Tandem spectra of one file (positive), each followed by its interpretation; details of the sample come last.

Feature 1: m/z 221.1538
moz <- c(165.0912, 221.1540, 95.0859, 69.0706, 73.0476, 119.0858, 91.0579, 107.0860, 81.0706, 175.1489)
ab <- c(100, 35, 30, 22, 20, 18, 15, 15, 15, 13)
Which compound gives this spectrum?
Ion C14H21O2+, likely [M+H]+ of C14H20O2; structure open. (p = 0.77). RT 9.6 min.
Annotated peaks: 221.1540: C14H21O2+ precursor | 175.1489: C13H19+ (loss of CH2O2) | 165.0912: C10H13O2+ (loss of C4H8) | 119.0858: C9H11+ (loss of C5H10O2) | 107.0860: C8H11+ (loss of C6H10O2) | 95.0859: C7H11+ (loss of C7H10O2) | 81.0706: C6H9+ (loss of C8H12O2) | 69.0706: C5H9+ (loss of C9H12O2)

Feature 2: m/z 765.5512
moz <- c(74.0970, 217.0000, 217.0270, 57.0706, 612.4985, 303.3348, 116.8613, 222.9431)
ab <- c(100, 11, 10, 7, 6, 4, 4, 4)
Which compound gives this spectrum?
Ion formula probably C44H77O10+. This ion alone may not settle the call. Much of the strong signal is not assigned to this ion. RT 10.0 min.

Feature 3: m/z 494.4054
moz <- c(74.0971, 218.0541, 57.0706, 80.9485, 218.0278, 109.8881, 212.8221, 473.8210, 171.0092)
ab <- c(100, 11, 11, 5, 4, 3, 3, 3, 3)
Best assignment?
Ion formula probably C26H56NO7+. This ion alone may not settle the call. (p = 0.79). RT 10.5 min.
Annotated peaks: 74.0971: C4H12N+ | 57.0706: C4H9+

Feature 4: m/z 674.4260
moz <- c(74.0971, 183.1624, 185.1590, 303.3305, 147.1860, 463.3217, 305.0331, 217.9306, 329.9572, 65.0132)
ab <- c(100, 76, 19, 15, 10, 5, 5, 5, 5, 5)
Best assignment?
Fragments with one fitting formula: 74.0971 C4H12N+. Formula candidates: C38H60NO9+ 0.31. RT 11.3 min.

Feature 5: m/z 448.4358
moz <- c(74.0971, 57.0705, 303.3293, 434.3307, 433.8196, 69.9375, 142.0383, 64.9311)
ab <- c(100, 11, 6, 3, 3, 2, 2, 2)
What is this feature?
Fragments with one fitting formula: 74.0971 C4H12N+, 57.0705 C4H9+. RT 11.4 min.

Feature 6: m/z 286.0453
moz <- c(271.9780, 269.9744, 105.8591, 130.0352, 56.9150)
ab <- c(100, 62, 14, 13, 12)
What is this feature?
Reads as inorganic or metal-containing ion. (p = 0.65). RT 15.8 min.

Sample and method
Source given for the study: environmental samples
Acquired on: Q Exactive HF
Preparation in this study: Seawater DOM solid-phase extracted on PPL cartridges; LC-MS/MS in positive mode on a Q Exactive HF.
This injection: extract: PPL solid-phase extraction; method: LC-MS/MS positive mode, Q Exactive HF; material: seawater dissolved organic matter; setting: ocean cast 12
Title: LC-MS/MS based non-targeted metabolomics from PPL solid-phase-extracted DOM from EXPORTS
